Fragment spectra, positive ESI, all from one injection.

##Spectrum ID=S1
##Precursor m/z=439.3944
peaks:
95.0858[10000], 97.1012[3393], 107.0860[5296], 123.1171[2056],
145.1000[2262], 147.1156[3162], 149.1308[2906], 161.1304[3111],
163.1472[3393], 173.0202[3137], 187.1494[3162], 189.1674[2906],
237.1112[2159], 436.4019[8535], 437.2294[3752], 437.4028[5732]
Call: Best ion formula, uncertain: C31H51O+. Elutes at 8.5 min.

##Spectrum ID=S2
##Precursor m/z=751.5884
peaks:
149.1327[632] "C11H17+", 163.1467[616], 195.1391[552] "C12H19O2+", 221.1549[401] "C14H21O2+",
339.2694[892] "C24H35O+", 357.2795[10000] "C24H37O2+", 358.2822[2815], 359.2932[2854] "C24H39O2+",
360.2961[779], 719.5192[468]
Call: Tentatively CC(CCC(=O)O)C1CCC2C3CCC4CC(OC(=O)CCC(C)C5CCC6C7CCC8CC(O)CCC8(C)C7CC(O)C56C)CCC4(C)C3CCC12C or a related isomer (C48H78O6, [M+H]+). Class: Steroids and steroid derivatives. Elutes at 8.6 min.
Possible structures for C48H78O6 [M+H]+ (probability): CC(CCC(=O)O)C1CCC2C3CCC4CC(OC(=O)CCC(C)C5CCC6C7CC(O)C8CC(O)CCC8(C)C7CCC56C)CCC4(C)C3CCC12C (12%); CC(CCC(=O)OC1CCC2(C)C(CCC3C2CC(O)C2(C)C(C(C)CCC(=O)O)CCC32)C1)C1CCC2C3CCC4CC(O)CCC4(C)C3CCC12C (9%); CC(CCC(=O)O)C1CCC2C3CCC4CC(OC(=O)CCC(C)C5CCC6C7CCC8CC(O)CCC8(C)C7CC(O)C56C)CCC4(C)C3CCC12C (8%); CC(CCC(=O)OC1CCC2(C)C(C1)CC(O)C1C2CCC2(C)C(C(C)CCC(=O)O)CCC12)C1CCC2C3CCC4CC(O)CCC4(C)C3CCC12C (in silico) (6%); CC(CCC(=O)O)C1CCC2C3CCC4CC(OC(=O)CCC(C)C5CCC6C7C(O)CC8CC(O)CCC8(C)C7CCC56C)CCC4(C)C3CCC12C (5%); something else (60%)

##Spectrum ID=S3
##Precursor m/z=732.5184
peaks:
149.1332[169] "C11H17+", 163.1474[201] "C12H19+", 181.1219[108] "C11H17O2+", 195.1392[126] "C12H19O2+",
209.1538[122] "C13H21O2+", 221.1535[109] "C14H21O2+", 247.1682[110], 263.2005[119] "C17H27O2+",
339.2678[140], 341.2858[107] "C24H37O+", 357.2788[2013] "C24H37O2+", 358.2811[478],
359.2950[667] "C24H39O2+", 360.2950[212], 452.2816[140], 454.2954[166] "C21H45NO7P+",
552.5395[164], 732.5164[10000] "C39H75NO9P+ precursor"
Call: A weak lead: PS 33:0, C39H76NO10P, [M+H-H2O]+. This scan alone may not settle the call. Elutes at 8.6 min.

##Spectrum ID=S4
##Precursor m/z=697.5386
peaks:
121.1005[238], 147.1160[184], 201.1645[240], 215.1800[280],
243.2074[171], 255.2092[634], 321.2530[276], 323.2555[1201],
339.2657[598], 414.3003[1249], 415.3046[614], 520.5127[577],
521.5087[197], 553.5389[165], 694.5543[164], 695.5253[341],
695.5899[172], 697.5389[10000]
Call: Best ion formula, uncertain: C44H73O6+. Another ion of the same compound would help confirm this. Elutes at 8.6 min.

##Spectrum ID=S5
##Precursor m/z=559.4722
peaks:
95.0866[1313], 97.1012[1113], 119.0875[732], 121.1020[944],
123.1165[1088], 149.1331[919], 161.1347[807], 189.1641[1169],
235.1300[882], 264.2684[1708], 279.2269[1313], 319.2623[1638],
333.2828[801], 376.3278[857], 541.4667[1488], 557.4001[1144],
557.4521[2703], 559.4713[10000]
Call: Best ion formula, uncertain: C36H63O4+. Elutes at 8.6 min.

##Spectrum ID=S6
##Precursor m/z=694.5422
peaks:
158.0809[1289] "C7H12NO3+", 175.1494[972], 201.1651[1891], 215.1810[1636],
229.1588[1194] "C16H21O+", 243.1765[836], 243.2100[622] "C18H27+", 255.2137[699],
321.2485[1913], 339.2686[3877] "C24H35O+", 340.2758[998], 414.3004[10000] "C26H40NO3+",
415.3047[2822], 552.5360[599], 691.3670[2842], 691.5568[794],
692.3741[1152], 692.5790[731]
Call: Best ion formula, uncertain: C44H72NO5+. Another ion of the same compound would help confirm this. Elutes at 8.7 min.

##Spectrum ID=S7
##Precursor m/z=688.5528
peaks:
135.1167[958] "C10H15+", 149.1308[579], 158.0808[614] "C7H12NO3+", 161.1321[768] "C12H17+",
163.1474[525] "C12H19+", 201.1641[797] "C15H21+", 203.1803[590] "C15H23+", 215.1808[1051] "C16H23+",
229.1594[587] "C16H21O+", 243.2104[513] "C18H27+", 321.2573[1676] "C24H33+", 322.2615[568],
339.2694[3667] "C24H35O+", 340.2714[1276], 414.3004[10000] "C26H40NO3+", 415.3034[3267],
685.4387[559], 686.4415[524]
Call: Tentatively CCCCCCCCCCCCCCCC(=O)OC1CCC2(C)C(CCC3C2CC(O)C2(C)C(C(C)CCC(=O)NCC(=O)O)CCC32)C1 or a related isomer (C42H73NO6, [M+H]+). Class: Steroids and steroid derivatives. Elutes at 8.7 min.
Possible structures for C42H73NO6 [M+H]+ (probability): CCCCCCCCCCCCCCCC(=O)OC1CCC2(C)C(CCC3C2CC(O)C2(C)C(C(C)CCC(=O)NCC(=O)O)CCC32)C1 (27%); something else (73%)

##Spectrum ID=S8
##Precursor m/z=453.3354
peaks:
155.0122[403], 166.1254[574], 184.1314[520], 187.0362[10000] "C9H8NaO3+",
188.0403[1606], 333.2015[415], 408.4159[436], 453.3321[1438] "C28H46NaO3+ precursor"
Call: Best ion formula, uncertain: C28H46NaO3+. Elutes at 8.7 min.
Possible structures for C28H46O3 [M+Na]+ (probability): Cc1c(O)cc2c(c1C=O)OC(C)(CCCC(C)CCCC(C)CCCC(C)C)CC2 (11%); Cc1cc(O)c(C=O)c2c1OC(C)(CCCC(C)CCCC(C)CCCC(C)C)CC2 (10%); CC(=O)c1c(O)ccc2c1OC(C)(CCCC(C)CCCC(C)CCCC(C)C)CC2 (6%); CC(=O)c1cc2c(cc1O)OC(C)(CCCC(C)CCCC(C)CCCC(C)C)CC2 (4%); something else (69%)

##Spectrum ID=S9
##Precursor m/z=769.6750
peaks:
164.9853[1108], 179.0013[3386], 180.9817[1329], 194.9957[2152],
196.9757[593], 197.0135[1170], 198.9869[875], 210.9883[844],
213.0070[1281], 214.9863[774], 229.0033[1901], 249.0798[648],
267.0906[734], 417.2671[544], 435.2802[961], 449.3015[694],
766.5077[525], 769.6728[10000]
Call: Formula: undetermined. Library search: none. Elutes at 8.8 min.

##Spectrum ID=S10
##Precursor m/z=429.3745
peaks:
109.1015[737] "C8H13+", 137.0954[540] "C9H13O+", 149.0973[1600], 151.0755[1884] "C9H11O2+",
163.1133[1622], 165.0551[794], 165.0910[10000] "C10H13O2+", 167.0710[3525],
175.1134[756], 177.0912[2654] "C11H13O2+", 191.1073[1892] "C12H15O2+", 193.0855[867],
203.1081[695], 205.1220[1334] "C13H17O2+", 207.1028[591], 219.1395[743],
221.1175[540], 429.3752[1553] "C29H49O2+ precursor"
Call: Ion formula C29H49O2+; adduct and structure open. This scan alone may not settle the call. Elutes at 8.8 min.

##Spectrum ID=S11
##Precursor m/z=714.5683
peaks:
147.1184[1411], 158.0822[1429] "C7H12NO3+", 185.1318[1044] "C14H17+", 203.1798[1482] "C15H23+",
215.1800[1313] "C16H23+", 309.2608[1437], 321.2570[1699] "C24H33+", 323.2722[2346] "C24H35+",
337.2564[1520], 339.2697[3096] "C24H35O+", 340.2739[1710], 341.2838[1897] "C24H37O+",
355.2635[1875] "C24H35O2+", 414.3009[10000] "C26H40NO3+", 415.3068[3159], 416.3156[4675] "C26H42NO3+",
430.2940[1029] "C26H40NO4+", 538.5204[1145] "C34H68NO3+"
Call: Best ion formula, uncertain: C44H76NO6+. Elutes at 8.8 min.
Possible structures for C44H75NO6 [M+H]+ (probability): CCCCCCCCC=CCCCCCCCC(=O)OC1CCC2(C)C(CCC3C2CC(O)C2(C)C(C(C)CCC(=O)NCC(=O)O)CCC32)C1 (in silico) (8%); CCCCCCC(O)CC=CCCCCCCCC(=O)OC1CCC2(C)C(CCC3C2CCC2(C)C(C(C)CCC(=O)NCC(=O)O)CCC32)C1 (in silico) (6%); something else (86%)

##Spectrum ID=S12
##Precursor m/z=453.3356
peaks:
187.0369[10000] "C9H8NaO3+", 188.0402[1080], 453.3344[1586] "C28H46NaO3+ precursor"
Call: Best ion formula, uncertain: C28H46NaO3+. Elutes at 8.8 min.
Possible structures for C28H46O3 [M+Na]+ (probability): Cc1c(O)cc2c(c1C=O)OC(C)(CCCC(C)CCCC(C)CCCC(C)C)CC2 (11%); Cc1cc(O)c(C=O)c2c1OC(C)(CCCC(C)CCCC(C)CCCC(C)C)CC2 (10%); CC(=O)c1c(O)ccc2c1OC(C)(CCCC(C)CCCC(C)CCCC(C)C)CC2 (6%); CC(=O)c1cc2c(cc1O)OC(C)(CCCC(C)CCCC(C)CCCC(C)C)CC2 (4%); something else (69%)

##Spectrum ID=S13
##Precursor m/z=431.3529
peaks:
149.0959[1495] "C10H13O+", 151.0758[2676] "C9H11O2+", 163.1111[1990] "C11H15O+", 165.0553[2496] "C9H9O3+",
165.0914[10000] "C10H13O2+", 166.0939[1141], 167.0701[8403] "C9H11O3+", 177.0916[1639] "C11H13O2+",
179.1066[1119] "C11H15O2+", 189.0922[1023] "C12H13O2+", 191.1070[1395] "C12H15O2+", 193.0896[1158],
205.1229[1451] "C13H17O2+", 207.1030[1443], 217.1232[1019] "C14H17O2+", 219.1381[1324] "C14H19O2+",
429.3305[1531], 431.3528[1360] "C28H47O3+ precursor"
Call: Best ion formula, uncertain: C28H47O3+. This scan alone may not settle the call. Elutes at 8.8 min.
Possible structures for C28H46O3 [M+H]+ (probability): CC1=C(C)C2=C(CCC(C)(CCCC(C)CCCC(C)CCCC(C)C)O2)C(=O)C1=O (7%); CC(=CCC1=C(O)C(C)=C(C)C(=O)C1=O)CCCC(C)CCCC(C)CCCC(C)C (4%); Cc1c(O)cc2c(c1C)OC(C)(CCCC(C)CCCC(C)CCCC(C)C)CC2=O (3%); something else (86%)

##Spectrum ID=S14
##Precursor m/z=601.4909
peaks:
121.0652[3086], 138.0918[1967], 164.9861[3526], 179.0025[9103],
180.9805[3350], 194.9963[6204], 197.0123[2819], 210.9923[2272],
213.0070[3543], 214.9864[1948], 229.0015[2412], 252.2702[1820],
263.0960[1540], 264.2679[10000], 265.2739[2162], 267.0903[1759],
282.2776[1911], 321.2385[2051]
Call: Small ions: 138.0918 C8H12NO+, 121.0652 C8H9O+. Formula: undetermined. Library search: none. Elutes at 8.8 min.

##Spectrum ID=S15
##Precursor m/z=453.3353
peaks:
187.0368[10000] "C9H8NaO3+", 188.0403[1068], 453.3349[1152] "C28H46NaO3+ precursor"
Call: Best ion formula, uncertain: C28H46NaO3+. Elutes at 8.9 min.
Possible structures for C28H46O3 [M+Na]+ (probability): Cc1c(O)cc2c(c1C=O)OC(C)(CCCC(C)CCCC(C)CCCC(C)C)CC2 (11%); Cc1cc(O)c(C=O)c2c1OC(C)(CCCC(C)CCCC(C)CCCC(C)C)CC2 (10%); CC(=O)c1c(O)ccc2c1OC(C)(CCCC(C)CCCC(C)CCCC(C)C)CC2 (6%); CC(=O)c1cc2c(cc1O)OC(C)(CCCC(C)CCCC(C)CCCC(C)C)CC2 (4%); something else (69%)

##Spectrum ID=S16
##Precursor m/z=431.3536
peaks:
137.0604[1100] "C8H9O2+", 151.0753[3899] "C9H11O2+", 163.1115[818] "C11H15O+", 165.0557[1769] "C9H9O3+",
165.0911[5679] "C10H13O2+", 167.0703[10000] "C9H11O3+", 168.0731[910], 175.0759[575] "C11H11O2+",
177.0905[1373] "C11H13O2+", 179.0712[913] "C10H11O3+", 189.0921[1039] "C12H13O2+", 191.1070[1111] "C12H15O2+",
193.0867[1743] "C11H13O3+", 203.1073[817] "C13H15O2+", 205.1223[983] "C13H17O2+", 207.1016[1567] "C12H15O3+",
221.1175[715] "C13H17O3+", 431.3531[1471] "C28H47O3+ precursor"
Call: Ion C28H47O3+, likely [M+H]+ of C28H46O3; structure open. Elutes at 8.9 min.
Possible structures for C28H46O3 [M+H]+ (probability): CC1=C(C)C2=C(CCC(C)(CCCC(C)CCCC(C)CCCC(C)C)O2)C(=O)C1=O (11%); CC(=CCC1=C(O)C(C)=C(C)C(=O)C1=O)CCCC(C)CCCC(C)CCCC(C)C (6%); Cc1c(O)cc2c(c1C)OC(C)(CCCC(C)CCCC(C)CCCC(C)C)CC2=O (5%); Cc1c(O)cc2c(c1C=O)OC(C)(CCCC(C)CCCC(C)CCCC(C)C)CC2 (3%); something else (75%)

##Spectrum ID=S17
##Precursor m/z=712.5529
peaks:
158.0808[745] "C7H12NO3+", 161.1330[424] "C12H17+", 201.1633[762] "C15H21+", 215.1796[890] "C16H23+",
229.1605[693], 243.1765[533], 266.1755[475] "C15H24NO3+", 278.1766[470] "C16H24NO3+",
292.1899[446] "C17H26NO3+", 321.2594[1090] "C24H33+", 339.2700[3191] "C24H35O+", 340.2720[643],
414.3010[10000] "C26H40NO3+", 415.3040[2993], 416.3084[630], 454.2945[1942] "C28H40NO4+",
455.2976[586], 710.5334[2161]
Call: Tentatively CCCCCC=CCC=CCCCCCCCC(=O)OC1CCC2(C)C(CCC3C2CC(O)C2(C)C(C(C)CCC(=O)NCC(=O)O)CCC32)C1 or a related isomer (C44H73NO6, [M+H]+). Class: Steroids and steroid derivatives. Elutes at 8.9 min.
Possible structures for C44H73NO6 [M+H]+ (probability): CCCCCC=CCC=CCCCCCCCC(=O)OC1CCC2(C)C(CCC3C2CC(O)C2(C)C(C(C)CCC(=O)NCC(=O)O)CCC32)C1 (59%); something else (41%)

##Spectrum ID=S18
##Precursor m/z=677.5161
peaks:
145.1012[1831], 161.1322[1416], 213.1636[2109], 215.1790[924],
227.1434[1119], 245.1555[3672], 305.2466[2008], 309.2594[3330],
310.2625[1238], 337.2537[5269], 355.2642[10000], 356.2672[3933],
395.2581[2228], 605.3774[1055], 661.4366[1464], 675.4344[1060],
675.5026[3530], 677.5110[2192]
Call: Small ions: 161.1322 C12H17+, 145.1012 C11H13+. Formula: undetermined. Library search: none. Elutes at 9.0 min.

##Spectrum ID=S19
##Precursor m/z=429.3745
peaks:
137.0967[531] "C9H13O+", 149.0956[1315] "C10H13O+", 151.0759[1044] "C9H11O2+", 163.1122[1761] "C11H15O+",
165.0550[560], 165.0912[10000] "C10H13O2+", 166.0949[1119], 167.0705[2563],
175.1124[582] "C12H15O+", 177.0915[1904] "C11H13O2+", 179.1070[404] "C11H15O2+", 191.1074[1572] "C12H15O2+",
193.0865[405], 205.1228[1454] "C13H17O2+", 207.1017[486], 219.1392[985] "C14H19O2+",
233.1537[405] "C15H21O2+", 429.3745[1309] "C29H49O2+ precursor"
Call: Best ion formula, uncertain: C29H49O2+. Elutes at 9.0 min.
Possible structures (probability): Cc1c(C)c2c(c(C)c1O)C=CC(C)(CCCC(C)CCCC(C)CCCC(C)C)O2 as [M+H]+ (30%); Tocopherylquinone, CC1=C(C)C(=O)C(CCC(C)(O)CCCC(C)CCCC(C)CCCC(C)C)=C(C)C1=O as [M+H-H2O]+ (7%); something else (63%)

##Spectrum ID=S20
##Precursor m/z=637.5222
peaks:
109.1010[949] "C8H13+", 135.1181[911], 147.1169[1421] "C11H15+", 149.1336[1135] "C11H17+",
161.1346[1039], 175.1492[1002] "C13H19+", 195.1383[765] "C12H19O2+", 215.1805[1009] "C16H23+",
221.1548[846] "C14H21O2+", 247.1674[1439], 261.1867[945], 275.2015[718] "C18H27O2+",
355.2657[2466], 356.2648[1056], 357.2795[10000] "C24H37O2+", 358.2817[2490],
634.4469[770], 637.5226[2041] "C42H69O4+ precursor"
Call: Tentatively CCCCCC=CCC=CCCCCCCCC(=O)OC1CCC2(C)C(CCC3C2CC(O)C2(C)C(C(C)CCC(=O)O)CCC32)C1 or a related isomer (C42H70O5, [M+H-H2O]+). Elutes at 9.0 min.
Possible structures for C42H70O5 [M+H-H2O]+ (probability): CCCCCC=CCC=CCCCCCCCC(=O)OC1CCC2(C)C(CCC3C2CC(O)C2(C)C(C(C)CCC(=O)O)CCC32)C1 (56%); something else (44%)

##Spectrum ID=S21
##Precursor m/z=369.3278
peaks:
186.1161[511], 187.1234[7095] "C12H15N2+", 188.1269[878], 199.1229[363] "C13H15N2+",
200.1306[462], 213.1387[375] "C14H17N2+", 354.3072[794], 369.3274[10000] "C25H41N2+ precursor"
Call: Best ion formula, uncertain: C25H41N2+. Elutes at 9.1 min.

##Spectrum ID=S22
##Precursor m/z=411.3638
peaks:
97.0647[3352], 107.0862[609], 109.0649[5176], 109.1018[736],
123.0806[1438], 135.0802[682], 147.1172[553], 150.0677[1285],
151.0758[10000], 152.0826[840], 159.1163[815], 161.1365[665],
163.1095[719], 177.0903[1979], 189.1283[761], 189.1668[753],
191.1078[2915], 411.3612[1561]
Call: Best ion formula, uncertain: C29H47O+. This scan alone may not settle the call. Some main peaks are unassigned, so the spectrum may be mixed. Elutes at 9.2 min.

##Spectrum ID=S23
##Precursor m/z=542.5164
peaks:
81.0701[426] "C6H9+", 95.0866[554] "C7H11+", 240.2686[922] "C16H34N+", 252.2706[6045],
253.2725[1498], 254.2500[471], 270.2800[7725] "C17H36NO+", 271.2831[1472],
272.2596[1820] "C16H34NO2+", 288.2906[509] "C17H38NO2+", 506.4962[1265] "C33H64NO2+ (2 H2O lost)", 507.4966[493],
524.5055[10000] "C33H66NO3+ (H2O lost)", 525.5081[3730], 526.5133[722], 539.4481[419]
Call: Best ion formula, uncertain: C33H68NO4+. The call may need more than this one scan. Elutes at 9.2 min.

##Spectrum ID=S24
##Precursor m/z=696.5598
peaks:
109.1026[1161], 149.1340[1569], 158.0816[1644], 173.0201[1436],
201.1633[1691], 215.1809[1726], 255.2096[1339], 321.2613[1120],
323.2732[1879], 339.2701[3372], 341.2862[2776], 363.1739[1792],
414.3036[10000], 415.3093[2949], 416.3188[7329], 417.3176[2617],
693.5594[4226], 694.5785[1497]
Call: Best ion formula, uncertain: C44H74NO5+. This scan alone may not settle the call. Elutes at 9.2 min.

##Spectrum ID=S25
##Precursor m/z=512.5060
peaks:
95.0859[853] "C7H11+", 175.0761[705], 177.0916[525], 228.2323[2903] "C14H30NO+",
238.2515[1292], 242.2493[1881] "C15H32NO+", 246.1625[767], 252.2688[1558] "C17H34N+",
256.2641[2205] "C16H34NO+", 266.2853[2905] "C18H36N+", 270.2801[1820] "C17H36NO+", 284.2970[4070],
302.3069[627] "C18H40NO2+", 476.4793[607], 494.4949[10000] "C32H64NO2+ (H2O lost)", 495.4966[3079],
509.5534[2069], 510.5519[799]
Call: A weak lead: Cer 32:0;O2, C32H65NO3, [M+H]+. Elutes at 9.2 min.
